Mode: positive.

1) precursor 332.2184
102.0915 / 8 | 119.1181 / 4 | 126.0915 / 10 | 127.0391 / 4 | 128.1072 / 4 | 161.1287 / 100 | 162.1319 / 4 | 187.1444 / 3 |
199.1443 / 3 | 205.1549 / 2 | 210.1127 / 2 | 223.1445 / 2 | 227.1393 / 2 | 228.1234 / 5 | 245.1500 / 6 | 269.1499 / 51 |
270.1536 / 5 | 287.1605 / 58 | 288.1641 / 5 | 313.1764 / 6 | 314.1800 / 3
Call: Ion formula probably C15H30N3O5+. Retention 2.1 min.
Chance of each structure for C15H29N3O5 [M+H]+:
  CCCCC(CN(O)C=O)C(=O)NC(C(=O)N(C)C)C(C)CO 13%
  not listed 87%
Peak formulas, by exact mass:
  287.1605: C13H23N2O5+
  269.1499: C13H21N2O4+
  245.1500: C11H21N2O4+
  228.1234: C11H18NO4+
  161.1287: C7H17N2O2+
  127.0391: C6H7O3+
  126.0915: C7H12NO+
  102.0915: C5H12NO+

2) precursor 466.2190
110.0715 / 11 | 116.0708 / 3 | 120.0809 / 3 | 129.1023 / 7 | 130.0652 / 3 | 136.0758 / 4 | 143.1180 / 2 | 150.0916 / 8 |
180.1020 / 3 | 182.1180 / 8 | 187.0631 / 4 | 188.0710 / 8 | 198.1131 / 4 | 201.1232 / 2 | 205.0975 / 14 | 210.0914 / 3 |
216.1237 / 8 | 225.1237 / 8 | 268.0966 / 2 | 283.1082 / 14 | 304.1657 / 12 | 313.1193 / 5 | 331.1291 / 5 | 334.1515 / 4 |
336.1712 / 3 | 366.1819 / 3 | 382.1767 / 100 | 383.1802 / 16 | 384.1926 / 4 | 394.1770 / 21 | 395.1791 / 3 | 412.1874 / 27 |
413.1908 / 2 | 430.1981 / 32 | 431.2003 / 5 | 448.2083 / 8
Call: Ion C22H32N3O8+, likely [M+H]+ of C22H31N3O8; structure open. Retention 2.1 min.
Peak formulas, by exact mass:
  448.2083: C22H30N3O7+
  430.1981: C22H28N3O6+
  412.1874: C22H26N3O5+
  394.1770: C22H24N3O4+
  382.1767: C21H24N3O4+
  331.1291: C17H19N2O5+
  304.1657: C16H22N3O3+
  225.1237: C11H17N2O3+
  216.1237: C10H18NO4+
  205.0975: C11H13N2O2+
  188.0710: C11H10NO2+
  182.1180: C10H16NO2+
  150.0916: C9H12NO+
  129.1023: C6H13N2O+
  110.0715: C5H8N3+

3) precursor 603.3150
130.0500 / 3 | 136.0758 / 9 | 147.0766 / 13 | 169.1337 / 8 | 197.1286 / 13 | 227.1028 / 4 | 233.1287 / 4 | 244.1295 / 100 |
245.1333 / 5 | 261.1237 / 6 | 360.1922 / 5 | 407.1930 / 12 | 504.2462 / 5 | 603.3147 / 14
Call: Likely CC(C)C(N)C(=O)N1CCCC1C(=O)NC(Cc1ccc(O)cc1)C(=O)N1CCCC1C(=O)NC(CCC(N)=O)C(=O)O or a close isomer (C29H42N6O8, [M+H]+). Likely class: Polypeptides. Retention 1.9 min.
Chance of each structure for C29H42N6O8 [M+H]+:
  CC(C)C(N)C(=O)N1CCCC1C(=O)NC(Cc1ccc(O)cc1)C(=O)N1CCCC1C(=O)NC(CCC(N)=O)C(=O)O 78%
  not listed 22%
Peak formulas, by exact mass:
  603.3147: C29H43N6O8+ precursor
  504.2462: C24H34N5O7+
  407.1930: C19H27N4O6+
  360.1922: C19H26N3O4+
  261.1237: C14H17N2O3+
  244.1295: C10H18N3O4+
  233.1287: C13H17N2O2+
  197.1286: C10H17N2O2+
  169.1337: C9H17N2O+
  147.0766: C5H11N2O3+
  136.0758: C8H10NO+

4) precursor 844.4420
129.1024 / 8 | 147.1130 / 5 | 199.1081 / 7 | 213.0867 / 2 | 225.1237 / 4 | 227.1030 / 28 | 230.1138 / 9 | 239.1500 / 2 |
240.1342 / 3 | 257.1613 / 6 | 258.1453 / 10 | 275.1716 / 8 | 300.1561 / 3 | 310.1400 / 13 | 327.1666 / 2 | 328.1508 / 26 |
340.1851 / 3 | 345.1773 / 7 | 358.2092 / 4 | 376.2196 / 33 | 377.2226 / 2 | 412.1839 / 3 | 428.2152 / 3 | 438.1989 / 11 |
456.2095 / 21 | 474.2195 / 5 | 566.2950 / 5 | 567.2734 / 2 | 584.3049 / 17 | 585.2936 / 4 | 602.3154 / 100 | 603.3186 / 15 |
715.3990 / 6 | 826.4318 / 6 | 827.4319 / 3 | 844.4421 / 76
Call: Ion formula probably C36H62N9O14+. Retention 1.9 min.
Peak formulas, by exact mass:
  844.4421: C36H62N9O14+ precursor
  826.4318: C36H60N9O13+
  715.3990: C31H55N8O11+
  257.1613: C11H21N4O3+
  199.1081: C9H15N2O3+
  147.1130: C6H15N2O2+
  129.1024: C6H13N2O+

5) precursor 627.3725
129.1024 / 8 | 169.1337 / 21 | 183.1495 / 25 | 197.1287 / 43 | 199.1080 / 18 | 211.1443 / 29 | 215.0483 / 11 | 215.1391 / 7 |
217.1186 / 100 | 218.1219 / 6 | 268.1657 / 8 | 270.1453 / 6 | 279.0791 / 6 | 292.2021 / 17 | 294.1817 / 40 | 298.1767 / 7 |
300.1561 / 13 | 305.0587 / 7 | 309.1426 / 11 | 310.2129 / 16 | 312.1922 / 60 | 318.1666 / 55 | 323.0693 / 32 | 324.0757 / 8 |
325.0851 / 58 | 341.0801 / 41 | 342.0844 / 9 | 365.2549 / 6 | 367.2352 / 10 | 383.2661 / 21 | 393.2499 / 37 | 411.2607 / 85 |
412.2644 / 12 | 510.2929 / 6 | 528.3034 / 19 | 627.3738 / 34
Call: Tentatively CCC(C)C(NC(=O)C1CCCN1C(=O)C(N)C(C)C)C(=O)NC(C(=O)N1CCCC1C(=O)NC(C(=O)O)C(C)O)C(C)O or a related isomer (C29H50N6O9, [M+H]+). Likely class: Polypeptides. Retention 2.1 min.
Chance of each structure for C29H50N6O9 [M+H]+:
  CCC(C)C(NC(=O)C1CCCN1C(=O)C(N)C(C)C)C(=O)NC(C(=O)N1CCCC1C(=O)NC(C(=O)O)C(C)O)C(C)O 38%
  CC(C)CC(NC(=O)C1CCCN1C(=O)C(N)C(C)C)C(=O)NC(C(=O)N1CCCC1C(=O)NC(C(=O)O)C(C)O)C(C)O (in silico) 4%
  not listed 58%
Peak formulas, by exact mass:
  627.3738: C29H51N6O9+ precursor
  528.3034: C24H42N5O8+
  510.2929: C24H40N5O7+
  367.2352: C18H31N4O4+
  341.0801: C22H13O4+
  318.1666: C13H24N3O6+
  312.1922: C15H26N3O4+
  310.2129: C16H28N3O3+
  300.1561: C13H22N3O5+
  298.1767: C14H24N3O4+
  294.1817: C15H24N3O3+
  292.2021: C16H26N3O2+
  270.1453: C12H20N3O4+
  268.1657: C13H22N3O3+
  215.1391: C10H19N2O3+
  211.1443: C11H19N2O2+
  199.1080: C9H15N2O3+
  197.1287: C10H17N2O2+
  183.1495: C10H19N2O+
  169.1337: C9H17N2O+
  129.1024: C6H13N2O+

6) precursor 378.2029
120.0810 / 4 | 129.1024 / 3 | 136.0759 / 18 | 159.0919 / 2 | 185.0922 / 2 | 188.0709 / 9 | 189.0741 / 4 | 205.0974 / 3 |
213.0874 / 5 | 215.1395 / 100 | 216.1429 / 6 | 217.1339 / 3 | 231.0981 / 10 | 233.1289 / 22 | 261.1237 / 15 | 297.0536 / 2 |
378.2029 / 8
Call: Likely Tyr-Pro-Val, CC(C)C(NC(=O)C1CCCN1C(=O)C(N)Cc1ccc(O)cc1)C(=O)O or a close isomer (C19H27N3O5, [M+H]+). Retention 1.9 min.
Chance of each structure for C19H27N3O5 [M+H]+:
  Tyr-Pro-Val, CC(C)C(NC(=O)C1CCCN1C(=O)C(N)Cc1ccc(O)cc1)C(=O)O 72%
  not listed 28%
Peak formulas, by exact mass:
  378.2029: C19H28N3O5+ precursor
  261.1237: C14H17N2O3+
  233.1289: C13H17N2O2+
  231.0981: C9H15N2O5+
  215.1395: C10H19N2O3+
  213.0874: C9H13N2O4+
  188.0709: C11H10NO2+
  136.0759: C8H10NO+

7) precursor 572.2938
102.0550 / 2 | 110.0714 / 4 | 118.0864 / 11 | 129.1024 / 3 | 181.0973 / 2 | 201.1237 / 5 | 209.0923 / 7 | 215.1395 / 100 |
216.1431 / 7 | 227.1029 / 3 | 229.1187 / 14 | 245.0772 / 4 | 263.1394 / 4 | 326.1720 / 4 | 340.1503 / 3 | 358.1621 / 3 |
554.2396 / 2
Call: Ion C25H42N5O10+, likely [M+H]+ of C25H41N5O10; structure open. Retention 2.0 min.
Peak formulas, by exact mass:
  326.1720: C15H24N3O5+
  245.0772: C9H13N2O6+
  229.1187: C10H17N2O4+
  215.1395: C10H19N2O3+
  209.0923: C10H13N2O3+
  201.1237: C9H17N2O3+
  118.0864: C5H12NO2+

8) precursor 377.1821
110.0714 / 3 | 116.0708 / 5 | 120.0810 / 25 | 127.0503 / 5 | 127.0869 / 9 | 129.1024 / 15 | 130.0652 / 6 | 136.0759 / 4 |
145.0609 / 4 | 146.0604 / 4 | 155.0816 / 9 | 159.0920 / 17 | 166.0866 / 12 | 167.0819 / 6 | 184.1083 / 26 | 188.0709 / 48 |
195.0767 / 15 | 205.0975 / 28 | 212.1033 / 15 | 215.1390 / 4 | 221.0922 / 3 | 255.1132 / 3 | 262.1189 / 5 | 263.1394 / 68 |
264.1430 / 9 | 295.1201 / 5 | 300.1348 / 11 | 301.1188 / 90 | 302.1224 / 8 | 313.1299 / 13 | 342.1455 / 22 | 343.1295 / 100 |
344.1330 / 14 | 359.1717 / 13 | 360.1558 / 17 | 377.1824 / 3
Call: The ion is C18H25N4O5+. Retention 2.0 min.
Peak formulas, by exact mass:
  377.1824: C18H25N4O5+ precursor
  360.1558: C18H22N3O5+
  359.1717: C18H23N4O4+
  342.1455: C18H20N3O4+
  313.1299: C16H17N4O3+
  301.1188: C16H17N2O4+
  300.1348: C16H18N3O3+
  263.1394: C14H19N2O3+
  262.1189: C13H16N3O3+
  212.1033: C9H14N3O3+
  205.0975: C11H13N2O2+
  195.0767: C9H11N2O3+
  188.0709: C11H10NO2+
  184.1083: C8H14N3O2+
  167.0819: C8H11N2O2+
  166.0866: C9H12NO2+
  159.0920: C10H11N2+
  155.0816: C7H11N2O2+
  145.0609: C5H9N2O3+
  130.0652: C9H8N+
  129.1024: C6H13N2O+
  127.0869: C6H11N2O+
  127.0503: C5H7N2O2+
  120.0810: C8H10N+
  116.0708: C5H10NO2+

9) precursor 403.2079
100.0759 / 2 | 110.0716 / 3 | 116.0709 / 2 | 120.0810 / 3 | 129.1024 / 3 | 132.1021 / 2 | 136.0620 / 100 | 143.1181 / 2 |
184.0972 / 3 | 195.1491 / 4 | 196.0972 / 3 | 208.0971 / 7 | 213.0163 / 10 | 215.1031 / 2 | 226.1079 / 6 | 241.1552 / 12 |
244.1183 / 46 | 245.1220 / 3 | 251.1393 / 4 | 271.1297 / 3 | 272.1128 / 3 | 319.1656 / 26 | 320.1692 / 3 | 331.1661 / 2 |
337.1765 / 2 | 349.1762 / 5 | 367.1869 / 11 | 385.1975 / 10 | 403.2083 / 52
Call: Ion formula probably C18H31N2O8+. A better scan would help confirm this. Retention 1.9 min.

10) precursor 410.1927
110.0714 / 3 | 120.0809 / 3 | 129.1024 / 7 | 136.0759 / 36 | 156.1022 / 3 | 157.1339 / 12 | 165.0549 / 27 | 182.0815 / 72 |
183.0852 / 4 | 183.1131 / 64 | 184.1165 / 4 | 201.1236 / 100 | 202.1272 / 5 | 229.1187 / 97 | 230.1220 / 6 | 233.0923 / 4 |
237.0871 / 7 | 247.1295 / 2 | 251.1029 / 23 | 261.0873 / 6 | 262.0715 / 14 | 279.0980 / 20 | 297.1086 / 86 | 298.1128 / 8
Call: Tentatively Ile-Asp-Tyr, CCC(C)C(N)C(=O)NC(CC(=O)O)C(=O)NC(Cc1ccc(O)cc1)C(=O)O or a related isomer (C19H27N3O7, [M+H]+). Likely class: Polypeptides. Retention 1.9 min.
Peak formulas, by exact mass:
  297.1086: C13H17N2O6+
  279.0980: C13H15N2O5+
  262.0715: C13H12NO5+
  261.0873: C13H13N2O4+
  251.1029: C12H15N2O4+
  237.0871: C11H13N2O4+
  229.1187: C10H17N2O4+
  201.1236: C9H17N2O3+
  183.1131: C9H15N2O2+
  182.0815: C9H12NO3+
  165.0549: C9H9O3+
  157.1339: C8H17N2O+
  136.0759: C8H10NO+
  129.1024: C6H13N2O+

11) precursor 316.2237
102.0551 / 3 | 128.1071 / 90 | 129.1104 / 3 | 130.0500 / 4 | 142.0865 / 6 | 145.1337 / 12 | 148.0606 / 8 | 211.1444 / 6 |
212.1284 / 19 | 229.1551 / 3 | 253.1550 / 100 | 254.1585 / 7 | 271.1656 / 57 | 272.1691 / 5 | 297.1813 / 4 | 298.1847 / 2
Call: Losses from the precursor: C2H7N to 271.1656. Tentative formulas, best first: C15H30N3O4+ 0.62. The first would be C15H29N3O4 as [M+H]+. Under C15H30N3O4+: assigned ions: 271.1656 C13H23N2O4+, 253.1550 C13H21N2O3+, 212.1284 C11H18NO3+, 211.1444 C11H19N2O2+, 148.0606 C5H10NO4+, 145.1337 C7H17N2O+, 142.0865 C7H12NO2+, 128.1071 C7H14NO+. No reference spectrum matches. Retention 2.0 min.

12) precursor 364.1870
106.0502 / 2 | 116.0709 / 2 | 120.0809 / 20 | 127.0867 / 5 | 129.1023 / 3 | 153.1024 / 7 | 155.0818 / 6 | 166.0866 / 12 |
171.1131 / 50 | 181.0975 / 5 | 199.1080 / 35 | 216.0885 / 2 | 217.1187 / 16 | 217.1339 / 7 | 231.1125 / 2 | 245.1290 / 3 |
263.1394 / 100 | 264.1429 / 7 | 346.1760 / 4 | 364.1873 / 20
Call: Likely Thr-Pro-Phe, CC(O)C(N)C(=O)N1CCCC1C(=O)NC(Cc1ccccc1)C(=O)O or a close isomer (C18H25N3O5, [M+H]+). Likely class: Polypeptides. Retention 2.1 min.
Chance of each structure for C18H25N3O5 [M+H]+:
  Thr-Pro-Phe, CC(O)C(N)C(=O)N1CCCC1C(=O)NC(Cc1ccccc1)C(=O)O 75%
  not listed 25%
Peak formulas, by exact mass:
  364.1873: C18H26N3O5+ precursor
  263.1394: C14H19N2O3+
  217.1339: C13H17N2O+
  217.1187: C9H17N2O4+
  199.1080: C9H15N2O3+
  181.0975: C9H13N2O2+
  171.1131: C8H15N2O2+
  166.0866: C9H12NO2+
  155.0818: C7H11N2O2+
  153.1024: C8H13N2O+
  127.0867: C6H11N2O+
  120.0809: C8H10N+

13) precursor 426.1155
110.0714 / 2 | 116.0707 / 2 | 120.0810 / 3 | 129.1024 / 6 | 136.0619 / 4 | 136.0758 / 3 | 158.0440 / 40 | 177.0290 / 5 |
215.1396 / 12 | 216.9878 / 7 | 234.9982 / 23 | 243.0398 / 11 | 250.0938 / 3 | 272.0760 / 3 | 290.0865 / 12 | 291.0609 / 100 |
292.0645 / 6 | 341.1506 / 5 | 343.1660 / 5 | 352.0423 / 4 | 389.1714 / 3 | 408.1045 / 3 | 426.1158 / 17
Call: The ion is C14H22N5NaO7P+. Retention 1.8 min.

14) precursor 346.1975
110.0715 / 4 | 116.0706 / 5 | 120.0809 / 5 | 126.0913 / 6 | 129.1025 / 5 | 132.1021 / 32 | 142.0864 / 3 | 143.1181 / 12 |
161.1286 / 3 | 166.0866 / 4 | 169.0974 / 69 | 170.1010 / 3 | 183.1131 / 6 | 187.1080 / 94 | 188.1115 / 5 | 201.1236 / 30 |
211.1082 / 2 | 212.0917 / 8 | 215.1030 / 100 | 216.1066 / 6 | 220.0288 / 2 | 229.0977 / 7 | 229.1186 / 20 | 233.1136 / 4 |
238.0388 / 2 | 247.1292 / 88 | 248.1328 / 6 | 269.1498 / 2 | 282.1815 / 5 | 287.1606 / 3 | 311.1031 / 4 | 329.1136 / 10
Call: Tentatively Ile-Asp-Val, CCC(C)C(N)C(=O)NC(CC(=O)O)C(=O)NC(C(=O)O)C(C)C or a related isomer (C15H27N3O6, [M+H]+). Likely class: Polypeptides. Retention 2.1 min.
Peak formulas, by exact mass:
  282.1815: C14H24N3O3+
  247.1292: C10H19N2O5+
  229.1186: C10H17N2O4+
  229.0977: C13H13N2O2+
  215.1030: C9H15N2O4+
  212.0917: C10H14NO4+
  201.1236: C9H17N2O3+
  187.1080: C8H15N2O3+
  183.1131: C9H15N2O2+
  169.0974: C8H13N2O2+
  143.1181: C7H15N2O+
  132.1021: C6H14NO2+
  129.1025: C6H13N2O+
  126.0913: C7H12NO+
  120.0809: C8H10N+
  116.0706: C5H10NO2+

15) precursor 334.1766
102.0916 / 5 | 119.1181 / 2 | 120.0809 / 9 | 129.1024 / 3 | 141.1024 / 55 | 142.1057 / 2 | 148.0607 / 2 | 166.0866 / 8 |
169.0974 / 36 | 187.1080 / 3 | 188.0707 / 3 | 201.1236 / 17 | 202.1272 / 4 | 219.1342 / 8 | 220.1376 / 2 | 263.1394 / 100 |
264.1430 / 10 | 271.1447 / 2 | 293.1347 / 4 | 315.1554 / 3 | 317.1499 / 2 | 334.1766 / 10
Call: Likely Ala-Pro-Phe, CC(N)C(=O)N1CCCC1C(=O)NC(Cc1ccccc1)C(=O)O or a close isomer (C17H23N3O4, [M+H]+). Likely class: Polypeptides. Retention 2.0 min.
Chance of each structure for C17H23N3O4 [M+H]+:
  Ala-Pro-Phe, CC(N)C(=O)N1CCCC1C(=O)NC(Cc1ccccc1)C(=O)O 73%
  not listed 27%
Peak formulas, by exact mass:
  334.1766: C17H24N3O4+ precursor
  263.1394: C14H19N2O3+
  219.1342: C9H19N2O4+
  201.1236: C9H17N2O3+
  169.0974: C8H13N2O2+
  166.0866: C9H12NO2+
  141.1024: C7H13N2O+
  120.0809: C8H10N+
  102.0916: C5H12NO+

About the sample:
Organism: Streptomyces sp.
Acquired on: Q Exactive
Method: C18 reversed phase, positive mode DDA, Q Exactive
Extract: methanol
Time: 14 days
Material: culture extract
Medium: ISP-2 agar
Dataset: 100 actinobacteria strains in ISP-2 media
